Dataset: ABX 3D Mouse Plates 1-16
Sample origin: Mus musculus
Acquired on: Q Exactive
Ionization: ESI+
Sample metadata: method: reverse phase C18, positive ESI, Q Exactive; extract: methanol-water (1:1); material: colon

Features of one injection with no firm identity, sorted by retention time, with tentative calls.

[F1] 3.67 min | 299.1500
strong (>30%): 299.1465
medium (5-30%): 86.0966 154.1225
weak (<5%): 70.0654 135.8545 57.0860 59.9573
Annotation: Tentative formulas, best first: C16H19N4O2+ 0.61. The first would be C16H18N4O2 as [M+H]+. Under C16H19N4O2+: assigned ions: 86.0966 C5H12N+, 70.0654 C4H8N+.

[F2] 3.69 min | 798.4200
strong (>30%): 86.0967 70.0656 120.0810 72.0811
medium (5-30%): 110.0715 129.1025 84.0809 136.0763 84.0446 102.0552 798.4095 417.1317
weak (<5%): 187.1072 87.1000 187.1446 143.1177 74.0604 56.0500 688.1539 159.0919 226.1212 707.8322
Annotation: Small ions: 136.0763 C8H10NO+, 129.1025 C6H13N2O+, 120.0810 C8H10N+, 110.0715 C5H8N3+, 102.0552 C4H8NO2+, 86.0967 C5H12N+, 84.0809 C5H10N+, 84.0446 C4H6NO+, 72.0811 C4H10N+, 70.0656 C4H8N+.

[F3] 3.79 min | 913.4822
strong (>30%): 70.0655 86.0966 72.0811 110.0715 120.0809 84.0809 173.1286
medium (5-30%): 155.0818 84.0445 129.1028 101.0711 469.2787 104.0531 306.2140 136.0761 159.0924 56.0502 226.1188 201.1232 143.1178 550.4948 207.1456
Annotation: Small ions: 173.1286 C8H17N2O2+, 159.0924 C10H11N2+, 155.0818 C7H11N2O2+, 143.1178 C7H15N2O+, 136.0761 C8H10NO+, 129.1028 C6H13N2O+, 120.0809 C8H10N+, 110.0715 C5H8N3+, 101.0711 C4H9N2O+, 86.0966 C5H12N+, 84.0809 C5H10N+, 84.0445 C4H6NO+, 72.0811 C4H10N+, 70.0655 C4H8N+, 56.0502 C3H6N+.

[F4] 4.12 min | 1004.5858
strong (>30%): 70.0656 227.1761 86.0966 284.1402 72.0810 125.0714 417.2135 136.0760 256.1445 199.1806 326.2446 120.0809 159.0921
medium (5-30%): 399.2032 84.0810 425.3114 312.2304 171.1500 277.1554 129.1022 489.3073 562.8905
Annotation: Small ions: 171.1500 C9H19N2O+, 159.0921 C10H11N2+, 136.0760 C8H10NO+, 129.1022 C6H13N2O+, 125.0714 C6H9N2O+, 120.0809 C8H10N+, 86.0966 C5H12N+, 84.0810 C5H10N+, 72.0810 C4H10N+, 70.0656 C4H8N+.

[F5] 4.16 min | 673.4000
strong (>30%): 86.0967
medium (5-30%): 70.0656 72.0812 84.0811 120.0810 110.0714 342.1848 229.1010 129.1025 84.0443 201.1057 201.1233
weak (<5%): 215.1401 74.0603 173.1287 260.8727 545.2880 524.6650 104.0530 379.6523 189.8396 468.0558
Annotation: Small ions: 129.1025 C6H13N2O+, 120.0810 C8H10N+, 110.0714 C5H8N3+, 86.0967 C5H12N+, 84.0811 C5H10N+, 84.0443 C4H6NO+, 72.0812 C4H10N+, 70.0656 C4H8N+.

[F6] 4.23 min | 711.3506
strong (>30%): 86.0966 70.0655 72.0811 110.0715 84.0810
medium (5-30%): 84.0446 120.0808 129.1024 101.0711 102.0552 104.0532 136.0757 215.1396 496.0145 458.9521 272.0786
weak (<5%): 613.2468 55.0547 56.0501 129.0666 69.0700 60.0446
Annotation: Small ions: 136.0757 C8H10NO+, 129.1024 C6H13N2O+, 120.0808 C8H10N+, 110.0715 C5H8N3+, 102.0552 C4H8NO2+, 101.0711 C4H9N2O+, 86.0966 C5H12N+, 84.0810 C5H10N+, 84.0446 C4H6NO+, 72.0811 C4H10N+, 70.0655 C4H8N+.

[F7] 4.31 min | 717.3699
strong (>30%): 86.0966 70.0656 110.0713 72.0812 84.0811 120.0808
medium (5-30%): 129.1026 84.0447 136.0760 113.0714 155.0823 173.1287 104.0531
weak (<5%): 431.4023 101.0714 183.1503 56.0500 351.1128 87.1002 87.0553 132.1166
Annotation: Small ions: 173.1287 C8H17N2O2+, 155.0823 C7H11N2O2+, 136.0760 C8H10NO+, 129.1026 C6H13N2O+, 120.0808 C8H10N+, 113.0714 C5H9N2O+, 110.0713 C5H8N3+, 86.0966 C5H12N+, 84.0811 C5H10N+, 84.0447 C4H6NO+, 72.0812 C4H10N+, 70.0656 C4H8N+.

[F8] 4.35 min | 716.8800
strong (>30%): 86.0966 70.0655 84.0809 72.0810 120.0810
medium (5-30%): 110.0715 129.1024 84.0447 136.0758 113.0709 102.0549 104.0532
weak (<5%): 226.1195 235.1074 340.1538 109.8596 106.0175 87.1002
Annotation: Small ions: 136.0758 C8H10NO+, 129.1024 C6H13N2O+, 120.0810 C8H10N+, 113.0709 C5H9N2O+, 110.0715 C5H8N3+, 102.0549 C4H8NO2+, 86.0966 C5H12N+, 84.0809 C5H10N+, 84.0447 C4H6NO+, 72.0810 C4H10N+, 70.0655 C4H8N+.

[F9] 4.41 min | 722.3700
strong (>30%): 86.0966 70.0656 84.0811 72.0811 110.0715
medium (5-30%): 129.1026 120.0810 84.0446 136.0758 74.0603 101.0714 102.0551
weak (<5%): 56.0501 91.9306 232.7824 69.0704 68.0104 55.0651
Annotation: Small ions: 136.0758 C8H10NO+, 129.1026 C6H13N2O+, 120.0810 C8H10N+, 110.0715 C5H8N3+, 102.0551 C4H8NO2+, 101.0714 C4H9N2O+, 86.0966 C5H12N+, 84.0811 C5H10N+, 84.0446 C4H6NO+, 74.0603 C3H8NO+, 72.0811 C4H10N+, 70.0656 C4H8N+.

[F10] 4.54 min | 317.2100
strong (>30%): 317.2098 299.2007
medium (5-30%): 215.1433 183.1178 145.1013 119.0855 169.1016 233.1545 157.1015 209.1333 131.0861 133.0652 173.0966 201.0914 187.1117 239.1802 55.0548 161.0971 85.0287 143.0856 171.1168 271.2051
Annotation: Ion formula probably C20H29O3+. This scan alone may not settle the call.
Assigned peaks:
- m/z 317.2098 C20H29O3+ precursor
- m/z 299.2007 C20H27O2+ (H2O lost)
- m/z 271.2051 C19H27O+ (CH2O2 lost)
- m/z 239.1802 C18H23+ (C2H6O3 lost)
- m/z 233.1545 C15H21O2+ (C5H8O lost)
- m/z 215.1433 C15H19O+ (C5H10O2 lost)
- m/z 201.0914 C13H13O2+ (C7H16O lost)
- m/z 187.1117 C13H15O+ (C7H14O2 lost)
- m/z 183.1178 C14H15+ (C6H14O3 lost)
- m/z 173.0966 C12H13O+ (C8H16O2 lost)
- m/z 171.1168 C13H15+ (C7H14O3 lost)
- m/z 169.1016 C13H13+ (C7H16O3 lost)
- m/z 161.0971 C11H13O+ (C9H16O2 lost)
- m/z 157.1015 C12H13+ (C8H16O3 lost)
- m/z 145.1013 C11H13+ (C9H16O3 lost)
- m/z 143.0856 C11H11+ (C9H18O3 lost)
- m/z 133.0652 C9H9O+ (C11H20O2 lost)
- m/z 131.0861 C10H11+ (C10H18O3 lost)
- m/z 119.0855 C9H11+ (C11H18O3 lost)
- m/z 85.0287 C4H5O2+
- m/z 55.0548 C4H7+

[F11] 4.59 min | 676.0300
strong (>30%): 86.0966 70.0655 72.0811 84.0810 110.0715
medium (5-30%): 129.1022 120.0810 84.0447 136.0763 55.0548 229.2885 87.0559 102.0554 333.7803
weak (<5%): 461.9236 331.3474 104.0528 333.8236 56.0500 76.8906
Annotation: Small ions: 136.0763 C8H10NO+, 129.1022 C6H13N2O+, 120.0810 C8H10N+, 110.0715 C5H8N3+, 102.0554 C4H8NO2+, 87.0559 C3H7N2O+, 86.0966 C5H12N+, 84.0810 C5H10N+, 84.0447 C4H6NO+, 72.0811 C4H10N+, 70.0655 C4H8N+, 55.0548 C4H7+.

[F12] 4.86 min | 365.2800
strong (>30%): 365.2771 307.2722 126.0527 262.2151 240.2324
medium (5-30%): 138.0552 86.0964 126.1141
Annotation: Small ions: 138.0552 C7H8NO2+, 86.0964 C5H12N+.

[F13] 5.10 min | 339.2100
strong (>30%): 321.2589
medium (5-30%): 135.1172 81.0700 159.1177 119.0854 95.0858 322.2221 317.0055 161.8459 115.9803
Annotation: Small ions: 159.1177 C12H15+, 135.1172 C10H15+, 119.0854 C9H11+, 95.0858 C7H11+, 81.0700 C6H9+.

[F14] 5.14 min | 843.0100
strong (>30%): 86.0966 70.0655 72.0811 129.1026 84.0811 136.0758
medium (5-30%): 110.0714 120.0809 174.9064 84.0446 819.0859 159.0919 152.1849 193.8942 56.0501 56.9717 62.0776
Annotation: Small ions: 159.0919 C10H11N2+, 136.0758 C8H10NO+, 129.1026 C6H13N2O+, 120.0809 C8H10N+, 110.0714 C5H8N3+, 86.0966 C5H12N+, 84.0811 C5H10N+, 84.0446 C4H6NO+, 72.0811 C4H10N+, 70.0655 C4H8N+, 56.0501 C3H6N+.

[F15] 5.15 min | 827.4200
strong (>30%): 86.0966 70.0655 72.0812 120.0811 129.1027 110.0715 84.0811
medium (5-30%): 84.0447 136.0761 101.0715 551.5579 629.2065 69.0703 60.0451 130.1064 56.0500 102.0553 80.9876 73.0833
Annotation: Small ions: 136.0761 C8H10NO+, 129.1027 C6H13N2O+, 120.0811 C8H10N+, 110.0715 C5H8N3+, 102.0553 C4H8NO2+, 101.0715 C4H9N2O+, 86.0966 C5H12N+, 84.0811 C5H10N+, 84.0447 C4H6NO+, 72.0812 C4H10N+, 70.0655 C4H8N+, 69.0703 C5H9+, 60.0451 C2H6NO+, 56.0500 C3H6N+.

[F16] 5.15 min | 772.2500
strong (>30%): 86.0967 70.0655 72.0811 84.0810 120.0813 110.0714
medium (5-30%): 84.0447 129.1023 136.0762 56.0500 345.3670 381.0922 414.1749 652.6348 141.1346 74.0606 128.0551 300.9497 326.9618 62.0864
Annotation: Small ions: 136.0762 C8H10NO+, 129.1023 C6H13N2O+, 120.0813 C8H10N+, 110.0714 C5H8N3+, 86.0967 C5H12N+, 84.0810 C5H10N+, 84.0447 C4H6NO+, 74.0606 C3H8NO+, 72.0811 C4H10N+, 70.0655 C4H8N+, 56.0500 C3H6N+.

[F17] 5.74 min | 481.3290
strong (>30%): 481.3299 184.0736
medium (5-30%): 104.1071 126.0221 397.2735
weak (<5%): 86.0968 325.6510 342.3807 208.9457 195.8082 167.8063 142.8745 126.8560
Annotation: Small ions: 104.1071 C5H14NO+, 86.0968 C5H12N+.

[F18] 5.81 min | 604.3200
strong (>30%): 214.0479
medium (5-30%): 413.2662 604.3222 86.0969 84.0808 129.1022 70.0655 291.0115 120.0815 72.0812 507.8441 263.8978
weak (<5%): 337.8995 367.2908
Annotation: Small ions: 129.1022 C6H13N2O+, 120.0815 C8H10N+, 86.0969 C5H12N+, 84.0808 C5H10N+, 72.0812 C4H10N+, 70.0655 C4H8N+.

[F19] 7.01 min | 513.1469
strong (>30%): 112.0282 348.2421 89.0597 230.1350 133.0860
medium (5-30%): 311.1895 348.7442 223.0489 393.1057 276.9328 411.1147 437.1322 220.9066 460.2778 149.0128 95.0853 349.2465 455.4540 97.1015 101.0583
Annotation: Small ions: 133.0860 C6H13O3+, 97.1015 C7H13+, 95.0853 C7H11+, 89.0597 C4H9O2+.

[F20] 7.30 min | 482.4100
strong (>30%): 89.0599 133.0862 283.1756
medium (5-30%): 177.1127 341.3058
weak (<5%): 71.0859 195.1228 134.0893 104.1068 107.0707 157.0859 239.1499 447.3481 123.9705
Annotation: Small ions: 133.0862 C6H13O3+, 89.0599 C4H9O2+.

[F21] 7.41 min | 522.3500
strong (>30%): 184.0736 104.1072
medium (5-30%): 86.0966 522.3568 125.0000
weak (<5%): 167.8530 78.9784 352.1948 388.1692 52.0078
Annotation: Small ions: 104.1072 C5H14NO+, 86.0966 C5H12N+.

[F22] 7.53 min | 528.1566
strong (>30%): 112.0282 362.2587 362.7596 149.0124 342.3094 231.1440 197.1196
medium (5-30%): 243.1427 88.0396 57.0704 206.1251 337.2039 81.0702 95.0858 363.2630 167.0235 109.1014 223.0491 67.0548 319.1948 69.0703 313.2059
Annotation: Small ions: 109.1014 C8H13+, 95.0858 C7H11+, 88.0396 C3H6NO2+, 81.0702 C6H9+, 69.0703 C5H9+, 67.0548 C5H7+, 57.0704 C4H9+.
